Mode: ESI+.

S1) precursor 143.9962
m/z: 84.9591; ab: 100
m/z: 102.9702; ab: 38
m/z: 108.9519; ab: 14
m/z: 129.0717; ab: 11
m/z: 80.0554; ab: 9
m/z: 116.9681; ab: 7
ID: Likely inorganic or metal-containing ion. A better scan would help confirm this. Confidence 0.71. Retention time: 35 s.

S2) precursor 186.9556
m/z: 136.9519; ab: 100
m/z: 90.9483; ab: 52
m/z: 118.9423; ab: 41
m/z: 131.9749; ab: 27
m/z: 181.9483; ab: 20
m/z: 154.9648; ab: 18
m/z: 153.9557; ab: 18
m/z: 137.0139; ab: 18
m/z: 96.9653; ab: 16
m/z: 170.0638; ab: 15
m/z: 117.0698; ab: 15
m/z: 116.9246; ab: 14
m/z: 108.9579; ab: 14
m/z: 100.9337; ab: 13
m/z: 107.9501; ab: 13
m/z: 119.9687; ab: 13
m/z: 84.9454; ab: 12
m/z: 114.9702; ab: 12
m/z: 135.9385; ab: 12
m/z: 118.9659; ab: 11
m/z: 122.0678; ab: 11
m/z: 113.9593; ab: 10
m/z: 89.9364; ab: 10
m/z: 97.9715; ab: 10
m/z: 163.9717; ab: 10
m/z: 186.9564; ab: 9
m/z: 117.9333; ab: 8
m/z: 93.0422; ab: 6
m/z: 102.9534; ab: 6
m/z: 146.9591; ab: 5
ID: Likely inorganic or metal-containing ion. Confidence 0.80. Retention time: 38 s.

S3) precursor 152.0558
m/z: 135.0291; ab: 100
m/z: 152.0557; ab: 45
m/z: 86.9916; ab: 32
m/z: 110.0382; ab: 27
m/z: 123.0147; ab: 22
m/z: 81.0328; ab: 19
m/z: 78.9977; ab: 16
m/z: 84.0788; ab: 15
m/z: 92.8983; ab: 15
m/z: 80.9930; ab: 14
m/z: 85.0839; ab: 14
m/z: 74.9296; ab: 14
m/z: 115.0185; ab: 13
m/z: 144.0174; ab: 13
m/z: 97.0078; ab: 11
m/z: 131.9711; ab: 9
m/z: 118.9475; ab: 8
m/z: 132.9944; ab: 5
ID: The ion is C5H6N5O+. A better scan would help confirm this. Much of the strong signal is not assigned to this ion. Retention time: 39 s.

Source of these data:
Organism: Mus musculus
MS platform: maXis
Preparation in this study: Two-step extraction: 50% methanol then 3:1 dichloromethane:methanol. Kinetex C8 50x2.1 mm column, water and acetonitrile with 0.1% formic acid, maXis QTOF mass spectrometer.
Material: heart tissue
Health: uninfected control
Dataset: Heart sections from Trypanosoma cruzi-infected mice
